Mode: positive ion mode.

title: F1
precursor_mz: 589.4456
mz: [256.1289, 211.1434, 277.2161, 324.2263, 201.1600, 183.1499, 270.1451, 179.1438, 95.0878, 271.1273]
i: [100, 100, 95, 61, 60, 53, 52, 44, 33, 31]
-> Ion formula C36H61O6+; adduct and structure open. A better scan would help confirm this. Some main peaks are unassigned, so the spectrum may be mixed. tR 372 s.

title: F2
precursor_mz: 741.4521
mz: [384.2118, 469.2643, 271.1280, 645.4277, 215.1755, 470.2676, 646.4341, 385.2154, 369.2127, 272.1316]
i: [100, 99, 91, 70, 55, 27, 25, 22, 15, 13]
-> Candidate ion formulas, none certain: C38H65N2O12+ 0.11. tR 373 s.

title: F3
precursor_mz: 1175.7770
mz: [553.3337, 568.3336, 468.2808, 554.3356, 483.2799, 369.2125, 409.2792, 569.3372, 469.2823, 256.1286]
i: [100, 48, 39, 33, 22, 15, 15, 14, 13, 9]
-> Tentative composition C58H103N12O13+. Some main peaks are unassigned, so the spectrum may be mixed. tR 374 s.

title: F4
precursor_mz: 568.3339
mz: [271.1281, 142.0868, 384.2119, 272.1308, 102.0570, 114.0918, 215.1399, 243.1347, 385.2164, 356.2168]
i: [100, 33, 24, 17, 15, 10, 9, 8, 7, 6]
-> Small ions: 142.0868 C7H12NO2+, 114.0918 C6H12NO+. tR 375 s.

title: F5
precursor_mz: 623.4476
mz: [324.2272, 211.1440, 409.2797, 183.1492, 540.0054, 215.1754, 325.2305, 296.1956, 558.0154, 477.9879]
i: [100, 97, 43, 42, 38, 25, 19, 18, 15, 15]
label: [null, "C11H19N2O2+", null, "C10H19N2O+", null, "C11H23N2O2+", null, null, null, null]
-> Tentatively CCC(C)C(NC(=O)C1CCCN1)C(=O)NC(CC(C)C)C(=O)NC(C)(C)C(=O)N1CCCC1C(=O)NC(CO)CC(C)C or a related isomer (C32H58N6O6, [M+H]+). (p = 0.50). tR 381 s.
Structure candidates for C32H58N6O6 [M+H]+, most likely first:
  CCC(C)C(NC(=O)C1CCCN1)C(=O)NC(CC(C)C)C(=O)NC(C)(C)C(=O)N1CCCC1C(=O)NC(CO)CC(C)C, p=0.20
  other, p=0.80

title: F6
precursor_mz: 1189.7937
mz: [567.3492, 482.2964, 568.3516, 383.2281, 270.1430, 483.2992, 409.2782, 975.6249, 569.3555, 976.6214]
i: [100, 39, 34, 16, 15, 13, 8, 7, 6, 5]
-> Tentative composition C59H105N12O13+. Some main peaks are unassigned, so the spectrum may be mixed. tR 382 s.

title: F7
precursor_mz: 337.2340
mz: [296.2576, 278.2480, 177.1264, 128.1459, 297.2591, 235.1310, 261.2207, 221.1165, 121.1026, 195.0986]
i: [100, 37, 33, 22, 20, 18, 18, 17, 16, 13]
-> Tentative composition C18H34NaO4+. A better scan would help confirm this. Some main peaks are unassigned, so the spectrum may be mixed. tR 386 s.

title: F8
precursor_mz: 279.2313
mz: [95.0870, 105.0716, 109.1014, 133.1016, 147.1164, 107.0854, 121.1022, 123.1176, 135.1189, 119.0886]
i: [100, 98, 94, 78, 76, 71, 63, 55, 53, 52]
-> Ion formula C18H31O2+; adduct and structure open. tR 389 s.

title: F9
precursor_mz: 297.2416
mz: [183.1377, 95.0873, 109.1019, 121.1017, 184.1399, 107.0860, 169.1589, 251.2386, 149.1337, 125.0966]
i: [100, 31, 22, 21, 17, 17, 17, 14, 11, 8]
label: ["C11H19O2+", null, "C8H13+", "C9H13+", null, "C8H11+", "C11H21O+", "C17H31O+ loss of CH2O2", "C11H17+", "C8H13O+"]
-> Likely formula C18H32O3 ([M+H]+, ion C18H33O3+). (p = 0.82). tR 390 s.

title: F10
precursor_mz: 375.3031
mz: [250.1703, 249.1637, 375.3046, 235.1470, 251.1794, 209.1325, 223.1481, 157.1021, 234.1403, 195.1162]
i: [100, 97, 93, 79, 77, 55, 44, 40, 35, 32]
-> Small ions: 157.1021 C12H13+. tR 393 s.

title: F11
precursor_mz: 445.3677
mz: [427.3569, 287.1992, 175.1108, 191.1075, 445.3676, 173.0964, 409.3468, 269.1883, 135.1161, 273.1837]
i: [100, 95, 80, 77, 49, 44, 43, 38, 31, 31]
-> Tentative composition C29H49O3+. A better scan would help confirm this. tR 396 s.

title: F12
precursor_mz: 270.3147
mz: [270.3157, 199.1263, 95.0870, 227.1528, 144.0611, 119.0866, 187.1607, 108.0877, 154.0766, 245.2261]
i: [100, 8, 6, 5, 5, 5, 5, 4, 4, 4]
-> Tentative composition C18H40N+. tR 404 s.

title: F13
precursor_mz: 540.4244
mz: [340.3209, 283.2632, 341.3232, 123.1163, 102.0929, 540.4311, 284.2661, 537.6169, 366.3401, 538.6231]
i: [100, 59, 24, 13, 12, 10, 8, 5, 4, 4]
label: ["C21H42NO2+", "C18H35O2+", null, "C9H15+", null, "C31H58NO6+ (precursor)", null, null, null, null]
-> Likely formula C31H57NO6 ([M+H]+, ion C31H58NO6+). Likely class: Fatty Acyls. (p = 0.81). tR 408 s.
Structure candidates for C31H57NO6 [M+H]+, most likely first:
  CCCCCCCCCCCCCCCC(=O)OCCN1C(C)(C)CC(OC(=O)CCC(=O)O)CC1(C)C (in silico), p=0.23
  other, p=0.77

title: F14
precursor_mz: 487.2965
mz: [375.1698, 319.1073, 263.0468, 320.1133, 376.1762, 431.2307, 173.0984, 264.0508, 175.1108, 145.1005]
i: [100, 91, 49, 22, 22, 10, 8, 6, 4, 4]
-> Ion formula C29H44O4P+; adduct and structure open. A better scan would help confirm this. tR 408 s.

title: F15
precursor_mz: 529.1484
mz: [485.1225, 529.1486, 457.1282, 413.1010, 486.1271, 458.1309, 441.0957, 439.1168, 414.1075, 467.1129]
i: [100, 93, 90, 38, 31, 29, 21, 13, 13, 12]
label: ["C28H21O8+ loss of C2H4O", "C30H25O9+ (precursor)", "C27H21O7+ loss of C3H4O2", "C25H17O6+", null, null, "C26H17O7+ loss of C4H8O2", "C27H19O6+ loss of C3H6O3", null, "C28H19O7+ loss of C2H6O2"]
-> Likely formula C30H24O9 ([M+H]+, ion C30H25O9+). A better scan would help confirm this. (p = 0.87). tR 411 s.
Structure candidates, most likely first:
  Chrysoaphin-sl-1, CC1OC(C)C2OC3=CC(=O)c4c(O)c5c6c7c8c9c(c(O)c1c2c9c3c47)C(=O)CC8(O)OC6C(C)OC5C as [M+H]+, p=0.21
  xanthoaphin, CC1OC(C)C2OC3(O)CC(=O)c4c(O)c5c6c7c8c9c(c(O)c1c2c9c3c47)C(=O)CC8(O)OC6C(C)OC5C as [M+H-H2O]+, p=0.10
  other, p=0.69

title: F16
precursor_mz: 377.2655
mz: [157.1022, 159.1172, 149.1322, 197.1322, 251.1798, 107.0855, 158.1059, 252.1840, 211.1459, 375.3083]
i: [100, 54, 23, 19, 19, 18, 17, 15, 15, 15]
label: ["C12H13+", "C12H15+", "C11H17+", "C15H17+", null, "C8H11+", null, null, null, null]
-> Likely the lipid MG 18:2 (C21H38O4, [M+Na]+). Another ion of the same compound would help confirm this. (p = 0.89). tR 416 s.

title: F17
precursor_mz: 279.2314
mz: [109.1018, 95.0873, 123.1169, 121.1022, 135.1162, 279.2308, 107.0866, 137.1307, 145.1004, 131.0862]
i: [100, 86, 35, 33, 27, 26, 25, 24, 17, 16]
label: ["C8H13+", null, "C9H15+", "C9H13+", "C10H15+", "C18H31O2+ (precursor)", "C8H11+", null, "C11H13+", "C10H11+"]
-> Ion formula C18H31O2+; adduct and structure open. A better scan would help confirm this. (p = 0.98). tR 423 s.

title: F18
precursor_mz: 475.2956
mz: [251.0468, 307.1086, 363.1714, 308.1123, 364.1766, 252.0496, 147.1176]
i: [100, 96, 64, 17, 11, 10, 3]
label: ["C12H12O4P+", "C16H20O4P+", "C20H28O4P+", null, null, null, null]
-> Likely formula C28H43O4P ([M+H]+, ion C28H44O4P+). (p = 0.90). tR 424 s.
Structure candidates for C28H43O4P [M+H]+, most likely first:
  bis(2,4-ditert-butylphenyl) hydrogen phosphate, CC(C)(C)c1ccc(OP(=O)(O)Oc2ccc(C(C)(C)C)cc2C(C)(C)C)c(C(C)(C)C)c1, p=0.30
  bis(2,6-ditert-butylphenyl) hydrogen phosphate, CC(C)(C)c1cccc(C(C)(C)C)c1OP(=O)(O)Oc1c(C(C)(C)C)cccc1C(C)(C)C, p=0.07
  CC(C)(C)CC(C)(C)c1ccc(OP(=O)(O)Oc2ccc(C(C)(C)CC(C)(C)C)cc2)cc1, p=0.04
  bis(3,5-ditert-butylphenyl) hydrogen phosphate, CC(C)(C)c1cc(OP(=O)(O)Oc2cc(C(C)(C)C)cc(C(C)(C)C)c2)cc(C(C)(C)C)c1, p=0.03
  other, p=0.56

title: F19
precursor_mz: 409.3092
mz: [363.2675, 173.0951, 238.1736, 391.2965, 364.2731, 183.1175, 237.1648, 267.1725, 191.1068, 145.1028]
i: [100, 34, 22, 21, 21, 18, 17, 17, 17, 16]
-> Tentative composition C28H41O2+. A better scan would help confirm this. tR 426 s.

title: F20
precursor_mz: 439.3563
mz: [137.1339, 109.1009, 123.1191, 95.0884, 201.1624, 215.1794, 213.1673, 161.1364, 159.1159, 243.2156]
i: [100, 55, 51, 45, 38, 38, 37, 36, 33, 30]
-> Small ions: 109.1009 C8H13+. tR 428 s.

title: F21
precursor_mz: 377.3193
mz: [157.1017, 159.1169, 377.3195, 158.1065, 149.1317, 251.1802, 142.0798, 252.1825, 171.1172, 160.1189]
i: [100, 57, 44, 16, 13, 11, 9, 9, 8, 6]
label: ["C12H13+", "C12H15+", "C28H41+ (precursor)", null, null, "C19H23+", null, null, "C13H15+", null]
-> Tentative composition C28H41+. (p = 0.75). tR 431 s.

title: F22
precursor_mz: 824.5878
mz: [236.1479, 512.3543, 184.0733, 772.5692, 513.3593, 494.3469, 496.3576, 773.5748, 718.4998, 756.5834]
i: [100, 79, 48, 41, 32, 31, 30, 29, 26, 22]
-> No annotation. tR 436 s.

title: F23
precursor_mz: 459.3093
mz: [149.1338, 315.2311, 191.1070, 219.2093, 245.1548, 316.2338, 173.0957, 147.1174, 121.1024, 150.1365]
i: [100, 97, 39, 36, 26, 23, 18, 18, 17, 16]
label: [null, "C21H31O2+", "C12H15O2+", null, "C16H21O2+", null, "C12H13O+", "C11H15+", null, null]
-> Likely formula C28H42O5 ([M+H]+, ion C28H43O5+). (p = 0.84). tR 437 s.
Structure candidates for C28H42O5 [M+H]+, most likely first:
  Chaxine B, CC(C)C(C)C=CC(C)C1CCC2C(=CC(=O)OC3(C)CCC(O)CC3=O)C(=O)CCC21C, p=0.19
  other, p=0.81

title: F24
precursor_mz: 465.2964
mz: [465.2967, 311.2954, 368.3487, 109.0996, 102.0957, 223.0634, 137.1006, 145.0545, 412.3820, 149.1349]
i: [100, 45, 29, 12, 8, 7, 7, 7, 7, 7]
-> Tentative composition C28H42NaO4+. tR 437 s.

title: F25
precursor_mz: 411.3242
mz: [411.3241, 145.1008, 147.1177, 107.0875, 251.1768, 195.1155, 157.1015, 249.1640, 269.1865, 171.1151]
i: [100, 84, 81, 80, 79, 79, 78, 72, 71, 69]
label: ["C28H43O2+ (precursor)", "C11H13+", "C11H15+", null, null, null, "C12H13+", null, null, null]
-> Tentative composition C28H43O2+. Likely class: Steroids and steroid derivatives. (p = 0.68). tR 439 s.

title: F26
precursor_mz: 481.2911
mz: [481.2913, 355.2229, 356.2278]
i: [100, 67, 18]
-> Tentative composition C28H42NaO5+. A better scan would help confirm this. tR 440 s.

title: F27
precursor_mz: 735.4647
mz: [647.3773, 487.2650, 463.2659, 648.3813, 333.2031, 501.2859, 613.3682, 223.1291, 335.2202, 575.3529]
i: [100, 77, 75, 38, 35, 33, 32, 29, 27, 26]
label: ["C34H56NaO10+ loss of C5H12O", "C26H40NaO7+", "C24H40NaO7+", null, "C18H30NaO4+", "C27H42NaO7+", null, null, "C18H32NaO4+", null]
-> Tentative composition C39H68NaO11+. (p = 0.51). tR 440 s.

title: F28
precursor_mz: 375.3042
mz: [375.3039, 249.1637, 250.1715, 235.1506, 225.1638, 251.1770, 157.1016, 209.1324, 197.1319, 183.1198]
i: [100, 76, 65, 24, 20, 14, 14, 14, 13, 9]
label: ["C28H39+ (precursor)", "C19H21+", "C19H22+•", null, "C17H21+", null, "C12H13+", "C16H17+", "C15H17+", null]
-> Tentative composition C28H39+. May be an in-source fragment. (p = 0.79). tR 443 s.

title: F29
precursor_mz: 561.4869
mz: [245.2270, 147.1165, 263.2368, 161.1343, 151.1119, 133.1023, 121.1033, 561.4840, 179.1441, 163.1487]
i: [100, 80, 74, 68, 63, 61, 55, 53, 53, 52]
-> Candidate ion formulas, none certain: C36H65O4+ 0.59. Top candidate: [M+H]+ of C36H64O4. If C36H65O4+: fragment formulas: 263.2368 C18H31O+, 245.2270 C18H29+, 179.1441 C12H19O+, 163.1487 C12H19+, 151.1119 C10H15O+, 147.1165 C11H15+, 133.1023 C10H13+. tR 445 s.

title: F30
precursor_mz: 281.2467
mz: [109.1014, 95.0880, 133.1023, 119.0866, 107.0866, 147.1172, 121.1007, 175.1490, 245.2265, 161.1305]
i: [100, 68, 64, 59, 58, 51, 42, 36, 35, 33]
label: ["C8H13+", null, "C10H13+", "C9H11+", "C8H11+", "C11H15+", "C9H13+", null, "C18H29+ loss of 2 H2O", null]
-> Likely formula C18H32O2 ([M+H]+, ion C18H33O2+). (p = 0.78). tR 446 s.

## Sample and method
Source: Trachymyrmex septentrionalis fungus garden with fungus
Acquired on: maXis
Run details: extract: dichloromethane-methanol 2:1; method: C18 reverse phase, ESI positive, maXis Q-TOF; material: fungus garden; strain: JKS1884
Title: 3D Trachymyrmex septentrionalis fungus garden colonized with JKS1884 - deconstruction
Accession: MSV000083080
